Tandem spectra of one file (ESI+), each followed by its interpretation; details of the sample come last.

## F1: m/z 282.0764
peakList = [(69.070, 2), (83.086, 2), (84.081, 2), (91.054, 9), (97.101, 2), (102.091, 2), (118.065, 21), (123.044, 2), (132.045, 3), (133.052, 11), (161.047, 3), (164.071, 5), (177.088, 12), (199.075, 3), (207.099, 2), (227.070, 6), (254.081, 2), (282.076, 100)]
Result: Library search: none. Formula: undetermined. By mass alone: 123.044 C7H7O2+, 118.065 C8H8N+, 102.091 C5H12NO+, 91.054 C7H7+, 84.081 C5H10N+, 69.070 C5H9+. Observed at 4.5 min.

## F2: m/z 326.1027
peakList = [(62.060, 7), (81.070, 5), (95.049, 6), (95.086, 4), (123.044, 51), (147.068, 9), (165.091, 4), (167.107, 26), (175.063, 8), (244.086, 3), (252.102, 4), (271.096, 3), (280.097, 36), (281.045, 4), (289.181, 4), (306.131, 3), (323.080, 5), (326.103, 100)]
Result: [M+H]+ of C18H15NO5; best candidate, uncertain: Avenanthramide O, O=C(C=CC=Cc1ccc(O)cc1)Nc1ccc(O)cc1C(=O)O. This scan alone may not settle the call. (p = 0.62). Observed at 4.8 min.
Annotated peaks: m/z 62.060 C2H8NO+; m/z 81.070 C6H9+; m/z 95.049 C6H7O+; m/z 123.044 C7H7O2+; m/z 147.068 C9H9NO+•; m/z 175.063 C10H9NO2+•; m/z 252.102 C16H14NO2+; m/z 271.096 C16H15O4+; m/z 280.097 C17H14NO3+; m/z 281.045 C16H9O5+; m/z 326.103 C18H16NO5+ (precursor)
Ranked candidates for C18H15NO5 [M+H]+: Avenanthramide O, O=C(C=CC=Cc1ccc(O)cc1)Nc1ccc(O)cc1C(=O)O (0.62); not listed (0.38)

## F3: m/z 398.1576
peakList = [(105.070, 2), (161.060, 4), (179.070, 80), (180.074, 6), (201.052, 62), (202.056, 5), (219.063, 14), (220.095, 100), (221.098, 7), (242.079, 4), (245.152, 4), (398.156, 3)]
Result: Likely formula C20H25NO6 ([M+Na]+, ion C20H25NNaO6+). This ion alone may not settle the call. (p = 0.78). Observed at 5.0 min.
Annotated peaks: m/z 161.060 C10H9O2+; m/z 179.070 C10H11O3+; m/z 201.052 C10H10NaO3+; m/z 219.063 C10H12NaO4+; m/z 220.095 C10H15NNaO3+; m/z 242.079 C12H13NNaO3+; m/z 398.156 C20H25NNaO6+ (precursor)

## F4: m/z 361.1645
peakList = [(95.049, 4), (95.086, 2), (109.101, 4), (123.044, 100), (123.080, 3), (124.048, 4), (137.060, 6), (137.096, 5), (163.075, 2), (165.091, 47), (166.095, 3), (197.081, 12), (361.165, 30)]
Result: Likely formula C20H24O6 ([M+H]+, ion C20H25O6+). (p = 0.89). Observed at 4.8 min.
Annotated peaks: m/z 95.049 C6H7O+; m/z 123.044 C7H7O2+; m/z 137.060 C8H9O2+; m/z 137.096 C9H13O+; m/z 165.091 C10H13O2+; m/z 197.081 C10H13O4+; m/z 361.165 C20H25O6+ (precursor)
Ranked candidates for C20H24O6 [M+H]+: CCCc1c(OCCCCc2cccc(O)c2O)ccc(C(=O)O)c1O (0.14); not listed (0.86)

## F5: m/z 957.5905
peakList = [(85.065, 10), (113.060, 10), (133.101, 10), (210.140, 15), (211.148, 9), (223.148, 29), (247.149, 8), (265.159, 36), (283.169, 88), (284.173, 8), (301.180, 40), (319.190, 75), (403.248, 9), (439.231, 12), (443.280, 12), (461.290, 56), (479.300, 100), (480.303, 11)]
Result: Ion formula probably C54H85O14+. This ion alone may not settle the call. (p = 0.75). Observed at 4.6 min.
Annotated peaks: m/z 85.065 C5H9O+; m/z 113.060 C6H9O2+; m/z 133.101 C10H13+; m/z 210.140 C16H18+•; m/z 211.148 C16H19+; m/z 223.148 C17H19+; m/z 247.149 C19H19+; m/z 265.159 C19H21O+; m/z 283.169 C19H23O2+; m/z 301.180 C19H25O3+; m/z 319.190 C19H27O4+; m/z 403.248 C24H35O5+; m/z 443.280 C27H39O5+; m/z 461.290 C27H41O6+; m/z 479.300 C27H43O7+

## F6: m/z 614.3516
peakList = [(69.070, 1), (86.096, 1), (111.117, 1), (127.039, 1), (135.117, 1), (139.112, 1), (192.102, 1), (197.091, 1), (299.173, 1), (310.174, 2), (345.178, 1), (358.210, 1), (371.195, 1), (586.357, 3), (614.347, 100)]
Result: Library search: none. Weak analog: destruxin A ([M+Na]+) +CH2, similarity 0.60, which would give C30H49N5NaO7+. Formula: undetermined. Neutral losses: CO to 586.357. By mass alone: 139.112 C9H15O+, 135.117 C10H15+, 127.039 C6H7O3+, 111.117 C8H15+, 86.096 C5H12N+, 69.070 C5H9+. Observed at 5.3 min.

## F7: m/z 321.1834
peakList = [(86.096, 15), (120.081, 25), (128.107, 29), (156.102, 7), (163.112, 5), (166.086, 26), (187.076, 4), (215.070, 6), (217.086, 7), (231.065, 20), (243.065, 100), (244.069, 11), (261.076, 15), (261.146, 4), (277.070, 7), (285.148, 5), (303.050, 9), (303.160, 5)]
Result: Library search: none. Formula: undetermined. By mass alone: 156.102 C8H14NO2+, 128.107 C7H14NO+, 120.081 C8H10N+, 86.096 C5H12N+. Observed at 4.2 min.

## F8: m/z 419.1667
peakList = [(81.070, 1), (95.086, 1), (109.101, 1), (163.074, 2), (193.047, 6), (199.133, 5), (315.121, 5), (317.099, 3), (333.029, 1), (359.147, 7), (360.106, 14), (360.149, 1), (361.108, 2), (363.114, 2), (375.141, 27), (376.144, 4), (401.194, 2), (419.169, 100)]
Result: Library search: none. Formula: undetermined. Neutral losses: C2H4O2 to 359.147. By mass alone: 109.101 C8H13+. Observed at 4.4 min.

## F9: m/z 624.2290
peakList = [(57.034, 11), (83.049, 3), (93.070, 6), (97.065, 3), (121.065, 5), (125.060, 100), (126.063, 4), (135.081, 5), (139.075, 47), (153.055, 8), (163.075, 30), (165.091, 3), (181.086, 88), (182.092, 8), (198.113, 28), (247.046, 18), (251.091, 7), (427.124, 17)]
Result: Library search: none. Ranked ion formulas (unconfirmed): C29H38NO14+ 0.73. Top candidate: [M+NH4]+ of C29H34O14. If C29H38NO14+: main product ions: 427.124 C19H23O11+, 251.091 C13H15O5+, 247.046 C9H11O8+, 198.113 C10H16NO3+, 181.086 C10H13O3+, 163.075 C10H11O2+, 153.055 C8H9O3+, 139.075 C8H11O2+, 135.081 C9H11O+, 125.060 C7H9O2+, 121.065 C8H9O+, 93.070 C7H9+, 57.034 C3H5O+. Observed at 4.1 min.

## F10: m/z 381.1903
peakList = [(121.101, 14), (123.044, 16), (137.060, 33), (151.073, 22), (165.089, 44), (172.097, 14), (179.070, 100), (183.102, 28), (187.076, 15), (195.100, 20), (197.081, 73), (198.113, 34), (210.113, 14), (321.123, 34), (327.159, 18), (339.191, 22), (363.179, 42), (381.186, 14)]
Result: Likely formula C20H28O7 ([M+H]+, ion C20H29O7+). (p = 0.88). Observed at 4.4 min.
Annotated peaks: m/z 121.101 C9H13+; m/z 123.044 C7H7O2+; m/z 137.060 C8H9O2+; m/z 179.070 C10H11O3+; m/z 183.102 C10H15O3+; m/z 187.076 C12H11O2+; m/z 197.081 C10H13O4+; m/z 327.159 C20H23O4+; m/z 363.179 C20H27O6+

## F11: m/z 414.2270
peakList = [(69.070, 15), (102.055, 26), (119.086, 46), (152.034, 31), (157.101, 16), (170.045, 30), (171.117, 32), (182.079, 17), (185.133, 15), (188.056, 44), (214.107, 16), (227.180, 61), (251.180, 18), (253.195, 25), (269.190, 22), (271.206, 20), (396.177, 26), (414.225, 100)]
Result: Likely formula C24H31NO5 ([M+H]+, ion C24H32NO5+). (p = 0.83). Observed at 5.4 min.
Annotated peaks: m/z 69.070 C5H9+; m/z 102.055 C4H8NO2+; m/z 119.086 C9H11+; m/z 152.034 C7H6NO3+; m/z 157.101 C12H13+; m/z 170.045 C7H8NO4+; m/z 171.117 C13H15+; m/z 185.133 C14H17+; m/z 188.056 C7H10NO5+; m/z 214.107 C10H16NO4+; m/z 227.180 C17H23+; m/z 251.180 C19H23+; m/z 253.195 C19H25+; m/z 269.190 C19H25O+; m/z 271.206 C19H27O+; m/z 414.225 C24H32NO5+ (precursor)

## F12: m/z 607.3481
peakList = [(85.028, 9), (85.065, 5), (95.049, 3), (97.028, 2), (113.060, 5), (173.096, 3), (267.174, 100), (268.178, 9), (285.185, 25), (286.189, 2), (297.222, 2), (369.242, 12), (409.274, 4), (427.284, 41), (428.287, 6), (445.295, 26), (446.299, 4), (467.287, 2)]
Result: Likely formula C33H50O10 ([M+H]+, ion C33H51O10+). (p = 0.88). Observed at 4.7 min.
Annotated peaks: m/z 85.028 C4H5O2+; m/z 85.065 C5H9O+; m/z 113.060 C6H9O2+; m/z 267.174 C19H23O+; m/z 285.185 C19H25O2+; m/z 369.242 C24H33O3+; m/z 427.284 C27H39O4+; m/z 445.295 C27H41O5+

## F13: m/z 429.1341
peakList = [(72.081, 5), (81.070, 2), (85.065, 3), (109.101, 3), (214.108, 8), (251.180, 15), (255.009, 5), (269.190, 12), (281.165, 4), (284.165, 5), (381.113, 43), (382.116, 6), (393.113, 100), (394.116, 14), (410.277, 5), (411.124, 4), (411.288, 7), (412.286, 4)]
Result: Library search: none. Formula: undetermined. Neutral losses: 2 H2O to 393.113. By mass alone: 72.081 C4H10N+. Observed at 4.9 min.

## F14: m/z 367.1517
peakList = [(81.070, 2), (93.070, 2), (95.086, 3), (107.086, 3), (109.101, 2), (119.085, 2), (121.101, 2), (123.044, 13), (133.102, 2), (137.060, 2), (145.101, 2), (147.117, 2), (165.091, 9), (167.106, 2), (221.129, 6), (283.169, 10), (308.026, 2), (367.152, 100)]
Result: Ion formula probably C20H24NaO5+. (p = 0.81). Observed at 5.0 min.
Annotated peaks: m/z 81.070 C6H9+; m/z 93.070 C7H9+; m/z 95.086 C7H11+; m/z 107.086 C8H11+; m/z 109.101 C8H13+; m/z 119.085 C9H11+; m/z 121.101 C9H13+; m/z 123.044 C7H7O2+; m/z 133.102 C10H13+; m/z 137.060 C8H9O2+; m/z 145.101 C11H13+; m/z 147.117 C11H15+; m/z 165.091 C10H13O2+; m/z 167.106 C10H15O2+; m/z 283.169 C19H23O2+; m/z 367.152 C20H24NaO5+ (precursor)

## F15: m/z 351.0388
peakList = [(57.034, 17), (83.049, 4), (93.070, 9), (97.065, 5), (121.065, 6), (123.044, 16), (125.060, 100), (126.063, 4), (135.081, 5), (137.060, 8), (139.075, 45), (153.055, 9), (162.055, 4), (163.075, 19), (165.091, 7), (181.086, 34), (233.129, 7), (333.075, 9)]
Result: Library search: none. Ranked ion formulas (unconfirmed): C12H15O10S+ 0.24. By mass alone: 165.091 C10H13O2+, 153.055 C8H9O3+, 139.075 C8H11O2+, 137.060 C8H9O2+, 135.081 C9H11O+, 125.060 C7H9O2+, 123.044 C7H7O2+, 121.065 C8H9O+, 97.065 C6H9O+, 93.070 C7H9+, 57.034 C3H5O+. Observed at 4.2 min.

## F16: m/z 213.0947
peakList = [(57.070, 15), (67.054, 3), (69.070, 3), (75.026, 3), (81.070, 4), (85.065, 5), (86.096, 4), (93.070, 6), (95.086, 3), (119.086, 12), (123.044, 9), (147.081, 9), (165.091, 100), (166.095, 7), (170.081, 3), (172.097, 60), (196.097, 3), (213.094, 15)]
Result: Ion formula probably C11H17O2S+. (p = 0.53). Observed at 5.2 min.
Annotated peaks: m/z 57.070 C4H9+; m/z 81.070 C6H9+; m/z 85.065 C5H9O+; m/z 93.070 C7H9+; m/z 119.086 C9H11+; m/z 123.044 C7H7O2+; m/z 147.081 C10H11O+; m/z 165.091 C10H13O2+; m/z 213.094 C11H17O2S+ (precursor)

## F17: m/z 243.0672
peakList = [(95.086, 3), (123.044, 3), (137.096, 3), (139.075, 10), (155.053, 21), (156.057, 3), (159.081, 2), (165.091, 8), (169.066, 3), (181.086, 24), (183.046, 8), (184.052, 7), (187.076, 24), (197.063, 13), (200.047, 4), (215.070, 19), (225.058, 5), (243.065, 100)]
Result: Ion formula probably C14H11O4+. Observed at 4.2 min.

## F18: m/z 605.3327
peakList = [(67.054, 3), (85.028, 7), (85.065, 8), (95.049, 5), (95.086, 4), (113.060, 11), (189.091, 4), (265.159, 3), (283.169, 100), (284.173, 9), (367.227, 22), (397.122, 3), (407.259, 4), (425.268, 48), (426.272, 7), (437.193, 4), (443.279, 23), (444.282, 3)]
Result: Likely formula C33H48O10 ([M+H]+, ion C33H49O10+). Class: Steroids and steroid derivatives. (p = 0.88). Observed at 4.9 min.
Annotated peaks: m/z 85.028 C4H5O2+; m/z 85.065 C5H9O+; m/z 95.049 C6H7O+; m/z 113.060 C6H9O2+; m/z 283.169 C19H23O2+; m/z 367.227 C24H31O3+; m/z 425.268 C27H37O4+; m/z 443.279 C27H39O5+

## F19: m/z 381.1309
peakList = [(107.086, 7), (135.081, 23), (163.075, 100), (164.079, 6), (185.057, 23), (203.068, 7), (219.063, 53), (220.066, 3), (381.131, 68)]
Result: Ion formula probably C20H22NaO6+. (p = 0.68). Observed at 4.9 min.
Annotated peaks: m/z 107.086 C8H11+; m/z 135.081 C9H11O+; m/z 163.075 C10H11O2+; m/z 185.057 C10H10NaO2+; m/z 203.068 C10H12NaO3+; m/z 219.063 C10H12NaO4+; m/z 381.131 C20H22NaO6+ (precursor)

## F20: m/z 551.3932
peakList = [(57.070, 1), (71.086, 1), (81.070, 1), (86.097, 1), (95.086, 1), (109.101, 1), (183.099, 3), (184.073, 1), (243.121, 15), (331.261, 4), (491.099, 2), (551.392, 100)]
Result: Ion formula probably C30H56NaO7+. This scan alone may not settle the call. (p = 0.53). Observed at 5.3 min.
Annotated peaks: m/z 57.070 C4H9+; m/z 71.086 C5H11+; m/z 81.070 C6H9+; m/z 95.086 C7H11+; m/z 109.101 C8H13+; m/z 183.099 C8H16NaO3+; m/z 243.121 C10H20NaO5+; m/z 331.261 C20H36NaO2+; m/z 551.392 C30H56NaO7+ (precursor)

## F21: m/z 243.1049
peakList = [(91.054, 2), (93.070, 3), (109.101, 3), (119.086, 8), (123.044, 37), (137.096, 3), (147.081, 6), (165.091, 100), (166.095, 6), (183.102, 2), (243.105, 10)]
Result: Ion formula probably C12H19O3S+. (p = 0.74). Observed at 4.2 min.
Annotated peaks: m/z 119.086 C9H11+; m/z 123.044 C7H7O2+; m/z 147.081 C10H11O+; m/z 165.091 C10H13O2+; m/z 243.105 C12H19O3S+ (precursor)

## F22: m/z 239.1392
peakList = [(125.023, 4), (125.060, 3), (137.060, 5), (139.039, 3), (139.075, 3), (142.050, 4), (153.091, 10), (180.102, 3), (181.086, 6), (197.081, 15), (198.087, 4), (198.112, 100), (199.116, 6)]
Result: Ion formula probably C12H19N2O3+. (p = 0.87). Observed at 5.2 min.
Annotated peaks: m/z 125.023 C6H5O3+; m/z 137.060 C8H9O2+; m/z 142.050 C6H8NO3+; m/z 153.091 C9H13O2+; m/z 181.086 C10H13O3+; m/z 198.112 C10H16NO3+

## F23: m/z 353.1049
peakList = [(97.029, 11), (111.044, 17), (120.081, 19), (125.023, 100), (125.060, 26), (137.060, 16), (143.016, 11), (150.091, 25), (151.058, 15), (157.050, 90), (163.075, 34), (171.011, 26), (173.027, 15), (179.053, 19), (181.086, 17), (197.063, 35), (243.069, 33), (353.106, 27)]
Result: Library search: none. Ranked ion formulas (unconfirmed): C17H21O6S+ 0.20. By mass alone: 157.050 C7H9O4+, 150.091 C9H12NO+, 137.060 C8H9O2+, 125.060 C7H9O2+, 125.023 C6H5O3+, 120.081 C8H10N+, 111.044 C6H7O2+, 97.029 C5H5O2+. Observed at 4.1 min.

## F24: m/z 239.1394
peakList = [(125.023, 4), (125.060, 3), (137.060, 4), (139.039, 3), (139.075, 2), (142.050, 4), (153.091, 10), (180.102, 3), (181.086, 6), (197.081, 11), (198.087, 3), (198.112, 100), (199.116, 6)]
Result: Ion formula probably C12H19N2O3+. (p = 0.87). Observed at 4.3 min.
Annotated peaks: m/z 125.023 C6H5O3+; m/z 142.050 C6H8NO3+; m/z 153.091 C9H13O2+; m/z 181.086 C10H13O3+; m/z 198.112 C10H16NO3+

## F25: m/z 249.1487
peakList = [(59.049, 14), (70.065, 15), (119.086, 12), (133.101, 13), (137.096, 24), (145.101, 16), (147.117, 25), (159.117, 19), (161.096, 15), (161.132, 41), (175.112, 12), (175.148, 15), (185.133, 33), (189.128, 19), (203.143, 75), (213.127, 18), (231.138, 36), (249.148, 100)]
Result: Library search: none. Formula: undetermined. Neutral losses: H2O to 231.138, CH2O2 to 203.143, C2H4O2 to 189.128, CH2O2 + H2O to 185.133. By mass alone: 161.132 C12H17+, 159.117 C12H15+, 147.117 C11H15+, 145.101 C11H13+, 137.096 C9H13O+, 133.101 C10H13+, 119.086 C9H11+, 70.065 C4H8N+, 59.049 C3H7O+. Observed at 4.9 min.

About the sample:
Organism: Alternaria
MS platform: Q Exactive
Study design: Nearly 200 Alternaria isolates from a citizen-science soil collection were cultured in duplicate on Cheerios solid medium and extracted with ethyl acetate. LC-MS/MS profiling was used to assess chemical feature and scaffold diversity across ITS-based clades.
Material: fungal culture extract
Method: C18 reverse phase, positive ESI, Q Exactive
Extract: ethyl acetate
Time: 3 weeks
Dataset: Chemical and Genetic Fungal Diversity
